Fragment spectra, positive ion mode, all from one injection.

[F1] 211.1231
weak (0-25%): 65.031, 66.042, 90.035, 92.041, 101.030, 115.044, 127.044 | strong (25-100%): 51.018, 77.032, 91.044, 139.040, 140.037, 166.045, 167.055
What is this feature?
Ion formula C14H15N2+; adduct and structure open. This scan alone may not settle the call. Some main peaks are unassigned, so the spectrum may be mixed. Eluted at 111 s.

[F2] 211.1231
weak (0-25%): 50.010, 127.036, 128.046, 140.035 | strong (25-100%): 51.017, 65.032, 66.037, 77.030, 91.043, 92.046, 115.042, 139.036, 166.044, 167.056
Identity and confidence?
Ion formula probably C14H15N2+. This scan alone may not settle the call. Some main peaks are unassigned, so the spectrum may be mixed. Eluted at 112 s.

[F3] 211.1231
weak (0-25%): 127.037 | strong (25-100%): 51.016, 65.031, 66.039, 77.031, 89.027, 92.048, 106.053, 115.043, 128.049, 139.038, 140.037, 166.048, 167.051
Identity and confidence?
Ion formula probably C14H15N2+. This scan alone may not settle the call. Some main peaks are unassigned, so the spectrum may be mixed. Eluted at 112 s.

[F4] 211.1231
strong (25-100%): 51.023 [C4H3+], 53.037 [C4H5+], 65.039 [C5H5+], 66.043, 77.039 [C6H5+], 78.045, 91.053 [C7H7+], 114.042, 115.054 [C9H7+ loss of C5H8N2], 117.057, 139.057, 140.057, 166.067, 167.076
Identity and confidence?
Ion formula probably C14H15N2+. Confidence 0.56. Eluted at 113 s.

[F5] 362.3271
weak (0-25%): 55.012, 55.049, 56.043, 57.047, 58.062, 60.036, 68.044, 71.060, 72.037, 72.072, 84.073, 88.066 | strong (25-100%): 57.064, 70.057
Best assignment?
Ion formula probably C20H44NO4+. This scan alone may not settle the call. Some main peaks are unassigned, so the spectrum may be mixed. Eluted at 118 s.

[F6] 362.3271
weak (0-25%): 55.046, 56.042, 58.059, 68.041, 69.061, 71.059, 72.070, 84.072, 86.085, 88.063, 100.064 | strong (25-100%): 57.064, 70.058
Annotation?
Ion formula probably C20H44NO4+. This scan alone may not settle the call. Some main peaks are unassigned, so the spectrum may be mixed. Eluted at 118 s.

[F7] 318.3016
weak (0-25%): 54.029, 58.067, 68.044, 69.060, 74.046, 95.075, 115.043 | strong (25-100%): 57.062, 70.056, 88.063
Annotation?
Ion formula probably C18H40NO3+. This scan alone may not settle the call. Some main peaks are unassigned, so the spectrum may be mixed. Eluted at 118 s.

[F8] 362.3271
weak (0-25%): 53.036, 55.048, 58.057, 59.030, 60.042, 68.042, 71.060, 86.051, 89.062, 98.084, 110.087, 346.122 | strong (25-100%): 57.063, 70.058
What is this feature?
Ion formula probably C20H44NO4+. This scan alone may not settle the call. Some main peaks are unassigned, so the spectrum may be mixed. Eluted at 118 s.

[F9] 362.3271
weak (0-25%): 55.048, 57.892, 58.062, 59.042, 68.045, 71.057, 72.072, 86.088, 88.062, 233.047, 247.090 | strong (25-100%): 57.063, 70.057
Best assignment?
Ion formula probably C20H44NO4+. This scan alone may not settle the call. Some main peaks are unassigned, so the spectrum may be mixed. Eluted at 119 s.

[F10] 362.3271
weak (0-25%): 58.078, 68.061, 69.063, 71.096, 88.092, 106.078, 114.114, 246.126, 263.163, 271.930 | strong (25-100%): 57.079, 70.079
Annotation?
Ion formula probably C20H44NO4+. This scan alone may not settle the call. Eluted at 119 s.

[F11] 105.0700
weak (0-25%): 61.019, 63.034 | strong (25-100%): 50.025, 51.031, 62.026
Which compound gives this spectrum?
Ion formula probably C8H9+. Some main peaks are unassigned, so the spectrum may be mixed. Eluted at 120 s.

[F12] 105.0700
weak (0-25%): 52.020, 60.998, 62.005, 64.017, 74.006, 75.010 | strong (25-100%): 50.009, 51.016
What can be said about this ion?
Ion formula C8H9+; adduct and structure open. Some main peaks are unassigned, so the spectrum may be mixed. Eluted at 121 s.

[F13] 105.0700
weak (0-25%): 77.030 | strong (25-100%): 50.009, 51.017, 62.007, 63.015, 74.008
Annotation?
Ion formula C8H9+; adduct and structure open. Some main peaks are unassigned, so the spectrum may be mixed. Eluted at 121 s.

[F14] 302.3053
weak (0-25%): 55.039, 56.050 [C3H6N+], 98.094, 128.063, 129.058, 218.077, 275.022 | strong (25-100%): 57.071 [C4H9+], 62.008, 70.065 [C4H8N+]
Annotation?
C18H40NO2+; most likely C18H39NO2 as [M+H]+. No structure assigned. Confidence 0.90. Eluted at 129 s.

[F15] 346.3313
weak (0-25%): 55.041, 71.065, 77.038 [C6H5+], 128.062, 159.096, 219.085, 273.134 | strong (25-100%): 55.054 [C4H7+], 57.070 [C4H9+], 58.063, 68.053, 70.064 [C4H8N+], 130.058, 259.012
What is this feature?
Tentatively 2-[2-(2-hydroxyethoxy)ethyl-tetradecylamino]ethanol, CCCCCCCCCCCCCCN(CCO)CCOCCO or a related isomer (C20H43NO3, [M+H]+). This scan alone may not settle the call. Confidence 0.50. Eluted at 132 s.

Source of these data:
Organism: Antarctic bacteria
MS platform: Agilent QTOF
Sample metadata: medium: ES
Title: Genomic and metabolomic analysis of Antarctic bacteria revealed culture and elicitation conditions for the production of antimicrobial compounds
Tags: Metabolome, Antarctic, Bacteria
Repository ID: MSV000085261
